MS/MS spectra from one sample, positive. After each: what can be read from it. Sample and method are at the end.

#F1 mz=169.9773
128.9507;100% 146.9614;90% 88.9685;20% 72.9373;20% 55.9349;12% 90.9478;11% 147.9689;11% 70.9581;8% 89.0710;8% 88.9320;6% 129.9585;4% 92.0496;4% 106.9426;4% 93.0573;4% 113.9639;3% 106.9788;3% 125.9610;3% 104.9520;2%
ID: Reads as inorganic or metal-containing ion. Estimated probability 0.80. tR 510 s.

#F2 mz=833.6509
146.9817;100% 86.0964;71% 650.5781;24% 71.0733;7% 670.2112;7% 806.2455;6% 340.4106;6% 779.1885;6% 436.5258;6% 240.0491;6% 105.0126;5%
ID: Ion C47H91N2NaO6P+, likely [M+Na]+ of C47H91N2O6P; structure open. Estimated probability 0.72. tR 512 s.
Peaks:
146.9817 C2H5NaO4P+
86.0964 C5H12N+

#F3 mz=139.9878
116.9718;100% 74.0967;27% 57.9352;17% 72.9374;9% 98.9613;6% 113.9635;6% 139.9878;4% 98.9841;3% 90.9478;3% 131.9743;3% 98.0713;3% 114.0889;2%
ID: Reads as inorganic or metal-containing ion. Estimated probability 0.80. tR 513 s.

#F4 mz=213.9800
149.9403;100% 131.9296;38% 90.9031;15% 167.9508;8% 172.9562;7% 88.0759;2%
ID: Reads as inorganic or metal-containing ion. Estimated probability 0.80. tR 513 s.

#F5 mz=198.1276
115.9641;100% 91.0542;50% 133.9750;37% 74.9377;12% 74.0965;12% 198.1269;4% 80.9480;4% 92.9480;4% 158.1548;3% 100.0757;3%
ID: The ion is C14H16N+. Much of the strong signal is not assigned to this ion. tR 513 s.

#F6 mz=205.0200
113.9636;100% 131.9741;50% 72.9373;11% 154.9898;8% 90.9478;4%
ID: Reads as inorganic or metal-containing ion. Estimated probability 0.80. tR 514 s.

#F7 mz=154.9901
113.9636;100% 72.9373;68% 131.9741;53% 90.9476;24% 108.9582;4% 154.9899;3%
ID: Reads as inorganic or metal-containing ion. Estimated probability 0.80. tR 516 s.

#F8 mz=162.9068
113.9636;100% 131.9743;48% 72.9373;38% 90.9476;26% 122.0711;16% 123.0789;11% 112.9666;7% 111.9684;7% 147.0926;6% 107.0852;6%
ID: Reads as inorganic or metal-containing ion. Estimated probability 0.80. tR 517 s.

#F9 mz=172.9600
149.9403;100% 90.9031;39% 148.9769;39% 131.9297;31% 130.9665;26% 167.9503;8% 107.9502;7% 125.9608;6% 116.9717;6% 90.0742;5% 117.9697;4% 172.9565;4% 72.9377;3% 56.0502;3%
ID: Reads as inorganic or metal-containing ion. Estimated probability 0.80. tR 518 s.

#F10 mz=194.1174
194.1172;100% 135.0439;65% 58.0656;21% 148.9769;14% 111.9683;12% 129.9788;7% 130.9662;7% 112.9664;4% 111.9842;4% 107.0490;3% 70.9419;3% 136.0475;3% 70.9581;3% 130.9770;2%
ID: [M]+ of C11H16NO2; best candidate, uncertain: (4-carboxyphenyl)methyl-trimethylazanium, C[N+](C)(C)Cc1ccc(C(=O)O)cc1. Estimated probability 0.53. tR 519 s.
Peaks:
194.1172 C11H16NO2+ precursor
135.0439 C8H7O2+ loss of C3H9N
107.0490 C7H7O+ loss of C4H9NO
58.0656 C3H8N+
Structure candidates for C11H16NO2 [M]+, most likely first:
0.53 (4-carboxyphenyl)methyl-trimethylazanium, C[N+](C)(C)Cc1ccc(C(=O)O)cc1
0.47 none of these

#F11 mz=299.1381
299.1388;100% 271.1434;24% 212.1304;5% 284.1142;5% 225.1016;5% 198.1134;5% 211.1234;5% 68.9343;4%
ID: Tentative composition C17H19N2O3+. This scan alone may not settle the call. Estimated probability 0.82. tR 519 s.
Peaks:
299.1388 C17H19N2O3+ precursor
271.1434 C16H19N2O2+ loss of CO
225.1016 C14H13N2O+ loss of C3H6O2
212.1304 C14H16N2+•
211.1234 C14H15N2+ loss of C3H4O3

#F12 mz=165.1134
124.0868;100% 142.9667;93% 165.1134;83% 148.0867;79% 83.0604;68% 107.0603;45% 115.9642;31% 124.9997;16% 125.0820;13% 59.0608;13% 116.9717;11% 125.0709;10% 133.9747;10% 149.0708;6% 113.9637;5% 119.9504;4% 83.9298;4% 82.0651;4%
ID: Tentative composition C8H13N4+. Estimated probability 0.80. tR 520 s.
Peaks:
165.1134 C8H13N4+ precursor
148.0867 C8H10N3+ loss of NH3
125.0820 C5H9N4+ loss of C3H4
124.0868 C6H10N3+ loss of C2H3N
107.0603 C6H7N2+ loss of C2H6N2
83.0604 C4H7N2+ loss of C4H6N2
59.0608 C2H7N2+

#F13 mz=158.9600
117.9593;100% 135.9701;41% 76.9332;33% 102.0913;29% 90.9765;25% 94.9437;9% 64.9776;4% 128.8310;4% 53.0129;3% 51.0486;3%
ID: Reads as inorganic or metal-containing ion. Estimated probability 0.80. tR 520 s.

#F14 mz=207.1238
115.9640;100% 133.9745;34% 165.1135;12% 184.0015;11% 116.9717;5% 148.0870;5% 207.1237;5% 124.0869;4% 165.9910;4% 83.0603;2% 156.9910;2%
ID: Tentative composition C10H15N4O+. This ion alone may not settle the call. Much of the strong signal is not assigned to this ion. tR 521 s.

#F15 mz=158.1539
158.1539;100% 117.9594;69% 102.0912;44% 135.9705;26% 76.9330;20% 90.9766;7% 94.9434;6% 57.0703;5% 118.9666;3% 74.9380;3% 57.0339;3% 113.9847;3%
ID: Ion C9H20NO+, likely [M+H]+ of C9H19NO; structure open. tR 529 s.

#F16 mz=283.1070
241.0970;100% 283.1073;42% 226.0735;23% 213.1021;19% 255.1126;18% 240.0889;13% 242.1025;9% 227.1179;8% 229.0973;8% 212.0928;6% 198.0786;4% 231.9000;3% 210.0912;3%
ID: Ion C16H15N2O3+, likely [M+H]+ of C16H14N2O3; structure open. This scan alone may not settle the call. Estimated probability 0.70. tR 531 s.
Peaks:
283.1073 C16H15N2O3+ precursor
255.1126 C15H15N2O2+ loss of CO
241.0970 C14H13N2O2+ loss of C2H2O
240.0889 C14H12N2O2+•
229.0973 C13H13N2O2+ loss of C3H2O
227.1179 C14H15N2O+ loss of C2O2
226.0735 C13H10N2O2+•
213.1021 C13H13N2O+ loss of C3H2O2

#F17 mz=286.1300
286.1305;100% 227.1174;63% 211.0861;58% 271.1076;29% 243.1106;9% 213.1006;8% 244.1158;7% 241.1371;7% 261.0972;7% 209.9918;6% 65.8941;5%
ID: Reads as metal adduct ion. Estimated probability 0.52. tR 531 s.

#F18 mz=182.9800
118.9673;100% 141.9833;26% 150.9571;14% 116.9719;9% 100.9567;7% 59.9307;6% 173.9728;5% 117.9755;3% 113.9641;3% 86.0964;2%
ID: Reads as inorganic or metal-containing ion. Estimated probability 0.80. tR 534 s.

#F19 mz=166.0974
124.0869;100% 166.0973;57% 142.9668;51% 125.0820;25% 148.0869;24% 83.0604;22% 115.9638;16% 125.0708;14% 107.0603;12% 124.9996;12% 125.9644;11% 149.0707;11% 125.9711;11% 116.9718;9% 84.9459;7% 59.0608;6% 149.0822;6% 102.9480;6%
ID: Ion C8H12N3O+, likely [M+H]+ of C8H11N3O; structure open. Estimated probability 0.81. tR 534 s.
Peaks:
166.0973 C8H12N3O+ precursor
149.0707 C8H9N2O+ loss of NH3
148.0869 C8H10N3+ loss of H2O
125.0708 C6H9N2O+ loss of C2H3N
124.0869 C6H10N3+ loss of C2H2O
107.0603 C6H7N2+ loss of C2H5NO
83.0604 C4H7N2+ loss of C4H5NO
59.0608 C2H7N2+

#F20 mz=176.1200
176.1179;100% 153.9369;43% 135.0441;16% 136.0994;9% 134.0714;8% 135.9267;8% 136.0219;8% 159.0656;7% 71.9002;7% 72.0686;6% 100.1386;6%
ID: Reads as inorganic or metal-containing ion. This scan alone may not settle the call. Estimated probability 0.78. tR 535 s.

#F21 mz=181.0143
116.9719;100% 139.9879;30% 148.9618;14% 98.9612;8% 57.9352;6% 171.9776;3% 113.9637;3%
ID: Reads as inorganic or metal-containing ion. Estimated probability 0.80. tR 537 s.

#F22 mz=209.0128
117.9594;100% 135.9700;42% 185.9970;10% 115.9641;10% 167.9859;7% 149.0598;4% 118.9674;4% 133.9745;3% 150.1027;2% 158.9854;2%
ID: Reads as inorganic or metal-containing ion. Estimated probability 0.80. tR 538 s.

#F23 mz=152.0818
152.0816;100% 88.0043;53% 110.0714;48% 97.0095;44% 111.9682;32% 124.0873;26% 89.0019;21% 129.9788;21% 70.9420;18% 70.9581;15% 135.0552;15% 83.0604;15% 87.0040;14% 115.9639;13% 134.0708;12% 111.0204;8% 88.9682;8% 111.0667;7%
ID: Tentative composition C7H10N3O+. tR 538 s.

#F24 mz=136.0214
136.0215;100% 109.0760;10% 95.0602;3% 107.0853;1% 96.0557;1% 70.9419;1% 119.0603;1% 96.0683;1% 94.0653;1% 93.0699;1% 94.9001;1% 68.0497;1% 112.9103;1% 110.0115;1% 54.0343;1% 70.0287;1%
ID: No confident formula. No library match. tR 539 s.

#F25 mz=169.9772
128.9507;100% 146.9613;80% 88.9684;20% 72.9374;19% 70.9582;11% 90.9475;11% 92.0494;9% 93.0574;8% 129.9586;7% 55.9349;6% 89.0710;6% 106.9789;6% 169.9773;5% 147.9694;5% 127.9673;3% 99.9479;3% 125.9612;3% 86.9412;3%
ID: Reads as inorganic or metal-containing ion. Estimated probability 0.80. tR 541 s.

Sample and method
Organism: Homo sapiens
Instrument: Q Exactive
Preparation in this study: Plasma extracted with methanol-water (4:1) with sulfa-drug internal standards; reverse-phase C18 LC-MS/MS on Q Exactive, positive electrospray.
Sample: clinical group: sleep deprivation; time: Visit2; method: C18 positive mode Q Exactive; material: blood plasma; extract: methanol-water (4:1); sampling clock time: 11:15
Project: ONR Primary - Human-Plasma
Accession: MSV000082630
